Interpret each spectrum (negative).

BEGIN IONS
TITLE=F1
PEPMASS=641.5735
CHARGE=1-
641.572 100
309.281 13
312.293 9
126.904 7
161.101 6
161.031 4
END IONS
Tentative composition C39H77O6-. A better scan would help confirm this. Elutes at 10.5 min.

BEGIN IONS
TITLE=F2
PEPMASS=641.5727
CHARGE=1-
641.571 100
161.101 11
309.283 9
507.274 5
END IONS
Tentative composition C39H77O6-. A better scan would help confirm this. Elutes at 10.6 min.

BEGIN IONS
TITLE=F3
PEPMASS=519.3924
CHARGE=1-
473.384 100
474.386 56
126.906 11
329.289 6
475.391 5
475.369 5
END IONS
Tentative composition C28H55O8-. A better scan would help confirm this. (p = 0.84). Elutes at 10.7 min.
Peak formulas, by exact mass: 473.384 = C27H53O6- loss of CH2O2

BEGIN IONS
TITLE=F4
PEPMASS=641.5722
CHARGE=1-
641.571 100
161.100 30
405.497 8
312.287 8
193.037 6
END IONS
Tentative composition C39H77O6-. A better scan would help confirm this. Elutes at 10.5 min.

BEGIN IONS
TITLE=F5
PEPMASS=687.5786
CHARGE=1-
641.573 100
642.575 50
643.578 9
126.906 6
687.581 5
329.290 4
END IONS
Reads as inorganic or metal-containing ion. (p = 0.80). Elutes at 10.6 min.

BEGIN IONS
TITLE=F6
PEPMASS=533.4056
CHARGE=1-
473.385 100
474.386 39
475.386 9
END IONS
Tentative composition C29H57O8-. Another ion of the same compound would help confirm this. (p = 0.68). Elutes at 10.5 min.
Peak formulas, by exact mass: 473.385 = C27H53O6- loss of C2H4O2

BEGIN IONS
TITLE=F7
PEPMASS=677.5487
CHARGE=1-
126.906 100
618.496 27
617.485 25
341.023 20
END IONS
Reads as inorganic or metal-containing ion. A better scan would help confirm this. (p = 0.78). Elutes at 10.5 min.

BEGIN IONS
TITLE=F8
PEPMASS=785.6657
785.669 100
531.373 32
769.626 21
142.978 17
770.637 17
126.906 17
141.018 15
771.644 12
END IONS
Tentative composition C50H89O6-. A better scan would help confirm this. Elutes at 10.6 min.

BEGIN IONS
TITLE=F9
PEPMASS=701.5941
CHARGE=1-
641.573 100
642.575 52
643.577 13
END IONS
Tentative composition C41H81O8-. Another ion of the same compound would help confirm this. (p = 0.64). Elutes at 10.7 min.
Peak formulas, by exact mass: 641.573 = C39H77O6- loss of C2H4O2

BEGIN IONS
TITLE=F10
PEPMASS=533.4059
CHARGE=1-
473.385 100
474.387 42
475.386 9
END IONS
Tentative composition C29H57O8-. Another ion of the same compound would help confirm this. (p = 0.72). Elutes at 10.4 min.
Peak formulas, by exact mass: 473.385 = C27H53O6- loss of C2H4O2

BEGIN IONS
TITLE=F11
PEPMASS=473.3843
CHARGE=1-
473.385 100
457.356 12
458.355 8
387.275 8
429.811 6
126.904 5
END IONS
Tentative composition C27H53O6-. A better scan would help confirm this. Elutes at 10.5 min.

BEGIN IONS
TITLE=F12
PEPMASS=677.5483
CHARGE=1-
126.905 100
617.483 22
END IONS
Reads as inorganic or metal-containing ion. A better scan would help confirm this. (p = 0.78). Elutes at 10.4 min.

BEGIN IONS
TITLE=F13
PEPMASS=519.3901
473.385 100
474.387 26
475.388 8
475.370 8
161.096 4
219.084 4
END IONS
Tentative composition C28H55O8-. A better scan would help confirm this. (p = 0.84). Elutes at 10.6 min.
Peak formulas, by exact mass: 161.096 = C11H13O-; 473.385 = C27H53O6- loss of CH2O2

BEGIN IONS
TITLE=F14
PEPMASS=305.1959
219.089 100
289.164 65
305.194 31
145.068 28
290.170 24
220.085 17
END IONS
Tentative composition C15H29O6-. A better scan would help confirm this. Elutes at 10.6 min.

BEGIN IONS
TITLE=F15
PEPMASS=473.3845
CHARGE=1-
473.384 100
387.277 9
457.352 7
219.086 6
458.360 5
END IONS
Tentative composition C27H53O6-. A better scan would help confirm this. (p = 0.82). Elutes at 10.5 min.
Peak formulas, by exact mass: 387.277 = C21H39O6- loss of C6H14; 457.352 = C26H49O6- loss of CH4; 473.384 = C27H53O6- (precursor)

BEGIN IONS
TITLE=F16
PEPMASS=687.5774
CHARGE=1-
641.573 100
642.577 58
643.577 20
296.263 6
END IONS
Reads as inorganic or metal-containing ion. (p = 0.80). Elutes at 10.6 min.

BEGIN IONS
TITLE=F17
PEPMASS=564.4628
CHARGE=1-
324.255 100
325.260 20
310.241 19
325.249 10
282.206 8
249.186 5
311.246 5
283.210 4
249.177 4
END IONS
Likely formula C34H63NO5 ([M-H]-, ion C34H62NO5-). A better scan would help confirm this. (p = 0.77). Elutes at 10.6 min.
Chance of each structure for C34H63NO5 [M-H]-: 0.34 CC(C)CCCCCCCC=CCCC(=O)OC(CCCCCCCCCCCC(C)C)CC(=O)NCC(=O)O; 0.11 CCCCCC=CCCCCCCCC(=O)OC(CCCCCCCC)CCCCCCCC(=O)NCC(=O)O; 0.55 not listed
Peak formulas, by exact mass: 249.186 = C16H25O2-; 324.255 = C19H34NO3-

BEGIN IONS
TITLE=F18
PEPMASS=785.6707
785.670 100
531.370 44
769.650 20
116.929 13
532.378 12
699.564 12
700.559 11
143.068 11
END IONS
Tentative composition C50H89O6-. A better scan would help confirm this. Elutes at 10.7 min.

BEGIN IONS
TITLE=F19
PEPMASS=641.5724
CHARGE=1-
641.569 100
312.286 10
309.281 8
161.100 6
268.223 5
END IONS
Tentative composition C39H77O6-. A better scan would help confirm this. Elutes at 10.5 min.

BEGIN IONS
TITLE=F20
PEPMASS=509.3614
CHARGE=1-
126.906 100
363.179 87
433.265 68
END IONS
Tentative composition C33H49O4-. A better scan would help confirm this. Much of the strong signal is not assigned to this ion. Elutes at 10.4 min.

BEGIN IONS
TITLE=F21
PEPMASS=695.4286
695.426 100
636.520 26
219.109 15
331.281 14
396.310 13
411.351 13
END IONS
Tentative composition C40H59N2O8-. A better scan would help confirm this. The spectrum may be mixed. Elutes at 10.7 min.

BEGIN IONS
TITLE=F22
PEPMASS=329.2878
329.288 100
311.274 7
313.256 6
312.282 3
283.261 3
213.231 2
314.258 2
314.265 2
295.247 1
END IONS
Tentative composition C20H41OS-. A better scan would help confirm this. Elutes at 10.4 min.

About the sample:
Species: Asparagopsis taxiformis
Instrument: Bruker timsTOF
Sample metadata: sampling year: 2022; material: gametophyte thalli; extract: crude extract; time: Spring; sample source: sample; temp: 18
Project: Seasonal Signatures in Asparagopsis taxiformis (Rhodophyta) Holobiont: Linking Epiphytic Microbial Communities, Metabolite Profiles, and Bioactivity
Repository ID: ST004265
